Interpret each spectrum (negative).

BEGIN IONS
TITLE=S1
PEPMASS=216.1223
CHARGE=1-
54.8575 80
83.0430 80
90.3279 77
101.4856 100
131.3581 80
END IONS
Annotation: Ion formula C10H18NO4-; adduct and structure open. This scan alone may not settle the call. Some main peaks are unassigned, so the spectrum may be mixed. tR 149 s. Energy setting: 35.

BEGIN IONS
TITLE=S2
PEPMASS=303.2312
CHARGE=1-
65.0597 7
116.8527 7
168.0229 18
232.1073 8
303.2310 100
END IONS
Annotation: Best ion formula, uncertain: C20H31O2-. tR 227 s. Energy setting: 35.

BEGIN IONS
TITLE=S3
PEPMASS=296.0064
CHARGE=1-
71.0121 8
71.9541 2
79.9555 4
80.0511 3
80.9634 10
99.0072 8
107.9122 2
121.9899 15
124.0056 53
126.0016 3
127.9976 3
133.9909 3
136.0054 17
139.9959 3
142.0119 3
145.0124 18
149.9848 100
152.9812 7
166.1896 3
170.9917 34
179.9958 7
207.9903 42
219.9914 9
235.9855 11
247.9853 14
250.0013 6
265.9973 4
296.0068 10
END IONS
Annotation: Ion formula C8H10NO9S-; adduct and structure open. Some main peaks are unassigned, so the spectrum may be mixed. tR 584 s. Energy setting: 35.

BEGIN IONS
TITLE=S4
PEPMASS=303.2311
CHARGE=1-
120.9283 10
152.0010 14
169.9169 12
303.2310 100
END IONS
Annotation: Best ion formula, uncertain: C20H31O2-. tR 288 s. Energy setting: 35.

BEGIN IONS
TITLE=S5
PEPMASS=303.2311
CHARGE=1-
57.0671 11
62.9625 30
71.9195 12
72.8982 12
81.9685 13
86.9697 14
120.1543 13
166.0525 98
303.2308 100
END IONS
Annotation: Best ion formula, uncertain: C20H31O2-. Some main peaks are unassigned, so the spectrum may be mixed. The spectrum may be mixed. tR 352 s. Energy setting: 35.

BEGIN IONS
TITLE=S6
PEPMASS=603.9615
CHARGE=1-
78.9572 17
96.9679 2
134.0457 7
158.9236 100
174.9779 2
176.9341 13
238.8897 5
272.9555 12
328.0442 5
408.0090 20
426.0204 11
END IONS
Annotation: Reads as inorganic or metal-containing ion. tR 577 s. Energy setting: 35.

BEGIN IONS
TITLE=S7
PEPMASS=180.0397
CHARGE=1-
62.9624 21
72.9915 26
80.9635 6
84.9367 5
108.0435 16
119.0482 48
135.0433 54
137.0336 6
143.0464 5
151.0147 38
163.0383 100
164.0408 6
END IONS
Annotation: Ranked ion formulas (unconfirmed): C7H6N3O3- 0.40. tR 217 s. Energy setting: 35.

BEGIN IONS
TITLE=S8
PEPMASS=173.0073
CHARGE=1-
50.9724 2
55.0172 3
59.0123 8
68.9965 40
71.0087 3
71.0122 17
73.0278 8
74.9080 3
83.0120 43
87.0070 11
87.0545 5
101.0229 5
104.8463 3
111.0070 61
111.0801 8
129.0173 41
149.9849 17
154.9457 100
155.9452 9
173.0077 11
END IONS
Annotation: Best ion formula, uncertain: C6H5O6-. Another ion of the same compound would help confirm this. Some main peaks are unassigned, so the spectrum may be mixed. tR 269 s. Energy setting: 35.

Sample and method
Organism or sample type: Mus musculus
Instrument: Thermo Q Exactive Orbitrap
Treatment: 13C-glucose infusion of dam for 3 hours
Material: fetal brain
Health: normal pregnancy (euglycemic)
Time: embryonic day 12
Genotype: wild type dam
This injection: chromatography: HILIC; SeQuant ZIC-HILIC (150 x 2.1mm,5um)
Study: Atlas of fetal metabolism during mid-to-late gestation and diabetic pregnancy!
